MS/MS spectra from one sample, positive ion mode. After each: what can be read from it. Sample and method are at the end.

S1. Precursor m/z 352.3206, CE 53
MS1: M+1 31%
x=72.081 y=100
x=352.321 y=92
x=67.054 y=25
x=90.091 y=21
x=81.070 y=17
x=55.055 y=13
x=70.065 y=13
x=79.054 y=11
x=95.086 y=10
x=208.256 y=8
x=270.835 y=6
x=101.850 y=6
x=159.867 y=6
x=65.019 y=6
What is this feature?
[M+H]+ of C22H41NO2; a weak lead is 2-(dimethylamino)ethyl (9Z,12Z)-octadeca-9,12-dienoate, CCCCCC=CCC=CCCCCCCCC(=O)OCCN(C)C or something close to it. Confidence 0.54. Elutes at 32.4 min.
Peaks: 352.321 precursor | 95.086 C7H11+ | 90.091 C4H12NO+ | 81.070 C6H9+ | 79.054 C6H7+ | 72.081 C4H10N+ | 70.065 C4H8N+ | 67.054 C5H7+ | 55.055 C4H7+
Structure candidates for C22H41NO2 [M+H]+, most likely first: 54% 2-(dimethylamino)ethyl (9Z,12Z)-octadeca-9,12-dienoate, CCCCCC=CCC=CCCCCCCCC(=O)OCCN(C)C | 5% N-(1-hydroxybutan-2-yl)octadeca-9,12-dienamide, CCCCCC=CCC=CCCCCCCCC(=O)NC(CC)CO | 41% none of these

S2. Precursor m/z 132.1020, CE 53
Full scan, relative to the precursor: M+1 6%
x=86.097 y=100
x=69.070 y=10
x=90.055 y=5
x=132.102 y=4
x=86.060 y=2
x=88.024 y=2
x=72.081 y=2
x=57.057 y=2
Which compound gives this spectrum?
[M+H]+ of C6H13NO2; a weak lead is Leucine, CC(C)CC(N)C(=O)O or something close to it. Confidence 0.54. Elutes at 32.5 min.
Peaks: 132.102 precursor | 90.055 C3H8NO2+ | 86.097 C5H12N+ | 69.070 C5H9+
Structure candidates for C6H13NO2 [M+H]+, most likely first: 54% Leucine, CC(C)CC(N)C(=O)O | 6% Isoleucine, CCC(C)C(N)C(=O)O | 40% none of these

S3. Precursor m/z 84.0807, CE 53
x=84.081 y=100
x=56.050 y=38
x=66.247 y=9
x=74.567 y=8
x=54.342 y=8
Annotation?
Ion formula C5H10N+; adduct and structure open. This scan alone may not settle the call. Confidence 0.98. The spectrum may be mixed. Elutes at 32.4 min.
Peaks: 84.081 precursor | 56.050 C3H6N+
Structure candidates for C5H9N [M+H]+, most likely first: 11% Pentanenitrile, CCCCC#N | 5% 2-Methylbutyronitrile, CCC(C)C#N | 84% none of these

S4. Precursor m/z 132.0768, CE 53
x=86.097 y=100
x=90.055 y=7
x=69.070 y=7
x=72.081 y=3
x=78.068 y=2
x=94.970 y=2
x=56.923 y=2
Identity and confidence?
Ion formula C4H10N3O2+; adduct and structure open. Much of the strong signal is not assigned to this ion. The spectrum may be mixed. Elutes at 32.5 min.

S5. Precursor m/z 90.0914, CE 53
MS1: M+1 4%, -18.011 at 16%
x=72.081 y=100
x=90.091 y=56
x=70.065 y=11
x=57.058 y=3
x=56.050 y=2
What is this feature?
[M+H]+ of C4H11NO, probably Dimethylethanolamine, CN(C)CCO. Confidence 0.77. Elutes at 32.5 min.
Peaks: 90.091 precursor | 72.081 C4H10N+
Structure candidates for C4H11NO [M+H]+, most likely first: 77% Dimethylethanolamine, CN(C)CCO | 23% none of these

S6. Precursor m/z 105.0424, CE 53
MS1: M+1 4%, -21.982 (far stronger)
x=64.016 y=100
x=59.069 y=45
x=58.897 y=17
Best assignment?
Best ion formula, uncertain: C4H6N2Na+. This scan alone may not settle the call. Confidence 0.90. Elutes at 32.5 min.
Peaks: 64.016 C2H3NNa+

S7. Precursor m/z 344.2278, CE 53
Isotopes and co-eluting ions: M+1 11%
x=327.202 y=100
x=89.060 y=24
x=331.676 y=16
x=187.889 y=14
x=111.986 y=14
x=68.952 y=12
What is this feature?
Best ion formula, uncertain: C14H34NO8+. Confidence 0.71. Elutes at 32.5 min.
Peaks: 327.202 C14H31O8+ | 89.060 C4H9O2+
Structure candidates for C14H30O8 [M+NH4]+, most likely first: 47% heptaethylene glycol, OCCOCCOCCOCCOCCOCCOCCO | 53% none of these

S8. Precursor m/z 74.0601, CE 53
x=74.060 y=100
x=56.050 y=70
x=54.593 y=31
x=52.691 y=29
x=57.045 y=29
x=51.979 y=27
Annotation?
Ion C3H8NO+, likely [M+H]+ of C3H7NO; structure open. The spectrum may be mixed. Elutes at 32.5 min.

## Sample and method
Mass spectrometer: Thermo Q Exactive Orbitrap
Study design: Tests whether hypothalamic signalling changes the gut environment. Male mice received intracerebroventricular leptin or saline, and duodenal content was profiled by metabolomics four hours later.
Run type: pooled QC
This injection: chromatography: HILIC; Merck SeQuant ZIC-HILIC (150 x 2.1 mm, 5 µm); material: Duodenum
Dataset: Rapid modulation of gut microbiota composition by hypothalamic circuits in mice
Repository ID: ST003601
